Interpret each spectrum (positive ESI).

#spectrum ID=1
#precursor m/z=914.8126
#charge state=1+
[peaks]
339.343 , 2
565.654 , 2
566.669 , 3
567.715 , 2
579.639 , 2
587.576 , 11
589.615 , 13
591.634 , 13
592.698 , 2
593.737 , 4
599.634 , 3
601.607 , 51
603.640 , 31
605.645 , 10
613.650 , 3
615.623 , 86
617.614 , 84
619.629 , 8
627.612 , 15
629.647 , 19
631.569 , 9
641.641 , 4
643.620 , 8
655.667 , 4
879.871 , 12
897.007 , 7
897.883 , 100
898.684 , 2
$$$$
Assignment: Composition C58H108NO6+; not identified further. A better scan would help confirm this. RT = 28.2 min

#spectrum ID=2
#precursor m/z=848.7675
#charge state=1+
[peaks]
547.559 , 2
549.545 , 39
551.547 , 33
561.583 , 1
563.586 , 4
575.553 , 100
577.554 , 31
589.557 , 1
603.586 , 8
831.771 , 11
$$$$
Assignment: Composition C53H102NO6+; not identified further. A better scan would help confirm this. RT = 28.0 min

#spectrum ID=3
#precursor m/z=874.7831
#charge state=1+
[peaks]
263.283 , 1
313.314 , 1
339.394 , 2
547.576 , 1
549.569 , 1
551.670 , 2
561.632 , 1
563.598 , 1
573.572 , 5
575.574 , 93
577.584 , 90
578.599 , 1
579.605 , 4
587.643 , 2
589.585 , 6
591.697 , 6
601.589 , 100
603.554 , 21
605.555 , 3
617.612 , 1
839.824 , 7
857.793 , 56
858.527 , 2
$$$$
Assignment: Tentative composition C55H104NO6+. RT = 28.2 min.
Peaks: 575.574: C39H75O2+; 601.589: C41H77O2+; 603.554: C36H75O6+

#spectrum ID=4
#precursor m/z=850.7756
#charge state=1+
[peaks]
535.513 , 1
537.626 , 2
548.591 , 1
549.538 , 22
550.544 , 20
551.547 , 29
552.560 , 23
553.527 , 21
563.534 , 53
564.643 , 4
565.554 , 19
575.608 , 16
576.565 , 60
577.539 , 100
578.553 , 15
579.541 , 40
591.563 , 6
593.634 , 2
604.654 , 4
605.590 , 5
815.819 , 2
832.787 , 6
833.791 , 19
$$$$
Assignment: Tentative composition C53H102NO6+. The selected precursor is its M+2 isotope peak. RT = 28.1 min

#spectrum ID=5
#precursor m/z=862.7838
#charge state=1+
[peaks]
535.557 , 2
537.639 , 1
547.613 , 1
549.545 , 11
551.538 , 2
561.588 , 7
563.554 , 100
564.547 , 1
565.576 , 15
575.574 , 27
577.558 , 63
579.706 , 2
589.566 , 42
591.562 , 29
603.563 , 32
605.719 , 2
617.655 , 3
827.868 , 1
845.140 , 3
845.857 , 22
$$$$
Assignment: Composition C54H104NO6+; not identified further. A better scan would help confirm this. RT = 28.2 min

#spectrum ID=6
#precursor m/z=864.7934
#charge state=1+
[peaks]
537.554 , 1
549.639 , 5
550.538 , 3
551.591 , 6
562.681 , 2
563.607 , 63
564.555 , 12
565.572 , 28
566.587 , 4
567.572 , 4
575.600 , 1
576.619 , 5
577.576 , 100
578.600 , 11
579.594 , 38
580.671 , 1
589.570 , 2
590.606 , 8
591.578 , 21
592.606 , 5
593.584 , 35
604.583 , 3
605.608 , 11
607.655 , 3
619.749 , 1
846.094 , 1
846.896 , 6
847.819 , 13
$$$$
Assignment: Composition C54H106NO6+; not identified further. A better scan would help confirm this. (p = 0.97). RT = 28.3 min.
Peaks: 567.572: C37H75O3+; 593.584: C39H77O3+

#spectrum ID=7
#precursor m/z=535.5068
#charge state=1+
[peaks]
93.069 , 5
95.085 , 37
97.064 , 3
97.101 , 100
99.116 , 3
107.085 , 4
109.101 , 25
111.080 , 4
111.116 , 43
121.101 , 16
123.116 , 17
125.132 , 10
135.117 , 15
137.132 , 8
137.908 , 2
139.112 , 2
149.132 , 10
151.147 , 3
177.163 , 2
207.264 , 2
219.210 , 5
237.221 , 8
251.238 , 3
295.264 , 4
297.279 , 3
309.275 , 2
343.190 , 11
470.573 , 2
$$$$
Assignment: Tentative composition C35H67O3+. (p = 0.58). RT = 28.2 min.
Peaks: 93.069: C7H9+; 95.085: C7H11+; 97.101: C7H13+; 107.085: C8H11+; 109.101: C8H13+; 111.116: C8H15+; 121.101: C9H13+; 123.116: C9H15+; 125.132: C9H17+; 135.117: C10H15+; 137.132: C10H17+; 149.132: C11H17+; 219.210: C16H27+; 237.221: C16H29O+

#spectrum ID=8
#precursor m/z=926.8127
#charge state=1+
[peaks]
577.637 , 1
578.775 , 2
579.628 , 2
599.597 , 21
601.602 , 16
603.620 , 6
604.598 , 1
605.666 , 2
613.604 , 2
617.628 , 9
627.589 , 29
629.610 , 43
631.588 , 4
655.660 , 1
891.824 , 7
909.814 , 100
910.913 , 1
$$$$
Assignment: Tentative composition C59H108NO6+. (p = 0.87). RT = 28.0 min.
Peaks: 599.597: C38H79O4+; 627.589: C39H79O5+; 629.610: C42H79NO2+•; 909.814: C59H107NO5+•

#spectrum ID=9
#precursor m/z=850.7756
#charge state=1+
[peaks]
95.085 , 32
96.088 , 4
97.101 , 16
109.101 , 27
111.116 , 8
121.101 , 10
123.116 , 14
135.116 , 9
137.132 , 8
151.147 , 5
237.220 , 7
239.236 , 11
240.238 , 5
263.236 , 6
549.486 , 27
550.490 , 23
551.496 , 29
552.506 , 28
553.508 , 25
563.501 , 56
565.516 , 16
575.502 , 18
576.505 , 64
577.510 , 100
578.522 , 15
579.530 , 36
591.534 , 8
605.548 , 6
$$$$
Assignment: Tentative composition C53H102NO6+. The selected precursor is its M+2 isotope peak. RT = 28.1 min

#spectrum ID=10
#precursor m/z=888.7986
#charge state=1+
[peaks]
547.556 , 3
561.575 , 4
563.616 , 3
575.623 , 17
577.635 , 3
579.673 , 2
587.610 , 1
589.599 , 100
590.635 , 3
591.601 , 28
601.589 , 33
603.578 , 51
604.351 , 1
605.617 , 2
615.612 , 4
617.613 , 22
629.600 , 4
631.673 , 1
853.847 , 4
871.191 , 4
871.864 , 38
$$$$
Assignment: Tentative composition C56H106NO6+. A better scan would help confirm this. RT = 28.1 min

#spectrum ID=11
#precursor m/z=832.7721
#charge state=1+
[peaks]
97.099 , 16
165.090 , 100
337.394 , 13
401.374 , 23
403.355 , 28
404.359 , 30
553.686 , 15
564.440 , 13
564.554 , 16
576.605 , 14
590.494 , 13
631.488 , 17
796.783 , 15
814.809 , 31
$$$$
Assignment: Tentative composition C53H102NO5+. A better scan would help confirm this. RT = 28.2 min

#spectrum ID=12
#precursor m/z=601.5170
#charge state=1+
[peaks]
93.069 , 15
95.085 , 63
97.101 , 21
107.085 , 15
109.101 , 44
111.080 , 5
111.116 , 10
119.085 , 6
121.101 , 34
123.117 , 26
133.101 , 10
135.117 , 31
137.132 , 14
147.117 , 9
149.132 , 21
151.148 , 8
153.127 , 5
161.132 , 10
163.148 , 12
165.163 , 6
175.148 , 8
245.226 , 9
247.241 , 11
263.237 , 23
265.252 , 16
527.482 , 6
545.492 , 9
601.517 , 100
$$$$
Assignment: Tentative composition C39H69O4+. (p = 0.85). RT = 28.0 min.
Peaks: 93.069: C7H9+; 95.085: C7H11+; 97.101: C7H13+; 107.085: C8H11+; 109.101: C8H13+; 111.080: C7H11O+; 111.116: C8H15+; 119.085: C9H11+; 121.101: C9H13+; 123.117: C9H15+; 133.101: C10H13+; 135.117: C10H15+; 137.132: C10H17+; 147.117: C11H15+; 149.132: C11H17+; 151.148: C11H19+; 153.127: C10H17O+; 161.132: C12H17+; 163.148: C12H19+; 165.163: C12H21+; 175.148: C13H19+; 245.226: C18H29+; 247.241: C18H31+; 263.237: C18H31O+; 265.252: C18H33O+; 527.482: C36H63O2+ loss of C3H6O2; 545.492: C36H65O3+ loss of C3H4O; 601.517: C39H69O4+ (precursor)

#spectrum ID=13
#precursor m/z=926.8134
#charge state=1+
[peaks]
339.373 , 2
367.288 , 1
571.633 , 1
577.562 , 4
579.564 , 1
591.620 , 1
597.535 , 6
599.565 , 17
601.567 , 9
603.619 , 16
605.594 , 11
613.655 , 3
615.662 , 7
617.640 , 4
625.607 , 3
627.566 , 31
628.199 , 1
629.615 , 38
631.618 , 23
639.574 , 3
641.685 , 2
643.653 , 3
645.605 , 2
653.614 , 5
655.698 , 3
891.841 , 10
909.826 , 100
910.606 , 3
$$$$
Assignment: Tentative composition C59H108NO6+. RT = 28.2 min

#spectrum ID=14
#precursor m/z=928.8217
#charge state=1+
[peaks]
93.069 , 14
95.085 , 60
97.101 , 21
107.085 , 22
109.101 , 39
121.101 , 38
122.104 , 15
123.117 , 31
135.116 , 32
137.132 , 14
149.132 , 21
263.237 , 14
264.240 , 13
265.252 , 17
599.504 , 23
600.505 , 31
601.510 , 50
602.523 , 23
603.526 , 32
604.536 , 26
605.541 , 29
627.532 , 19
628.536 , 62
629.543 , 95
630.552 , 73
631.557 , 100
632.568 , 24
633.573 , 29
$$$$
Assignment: Composition C59H108NO6+; not identified further. The selected precursor is its M+2 isotope peak. RT = 28.1 min

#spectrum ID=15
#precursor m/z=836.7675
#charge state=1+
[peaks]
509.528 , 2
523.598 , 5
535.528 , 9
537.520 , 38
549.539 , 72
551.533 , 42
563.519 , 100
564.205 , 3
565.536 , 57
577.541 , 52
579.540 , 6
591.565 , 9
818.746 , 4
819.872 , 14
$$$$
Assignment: Composition C52H102NO6+; not identified further. A better scan would help confirm this. RT = 28.1 min

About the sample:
Source given for the study: soil microbial community
MS platform: LTQ Orbitrap Velos Pro
Study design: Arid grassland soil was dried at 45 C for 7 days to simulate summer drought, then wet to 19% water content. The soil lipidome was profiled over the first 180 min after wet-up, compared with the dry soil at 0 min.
This injection: treatment: dry soil, no rewetting; time: 0 min after wet-up; method: LC-MS/MS positive mode, reversed-phase lipidomics; material: arid grassland soil
Title: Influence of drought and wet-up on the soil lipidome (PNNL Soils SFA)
